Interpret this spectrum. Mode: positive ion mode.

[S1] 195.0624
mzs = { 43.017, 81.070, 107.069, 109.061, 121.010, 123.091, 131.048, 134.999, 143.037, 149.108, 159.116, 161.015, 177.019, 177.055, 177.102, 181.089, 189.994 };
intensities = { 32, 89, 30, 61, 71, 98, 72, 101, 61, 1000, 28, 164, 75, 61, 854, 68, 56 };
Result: The ion is C8H12NaO4+. Another ion of the same compound would help confirm this. Much of the strong signal is not assigned to this ion. RT 1.3 min.

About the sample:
Organism or sample type: Penicillium atrosanguineum
Mass spectrometer: 6545 Q-TOF LC/MS
Run details: extract: methanol 1:1; medium: YES; time: 11 days; genotype: wild type; strain: 34669
Dataset: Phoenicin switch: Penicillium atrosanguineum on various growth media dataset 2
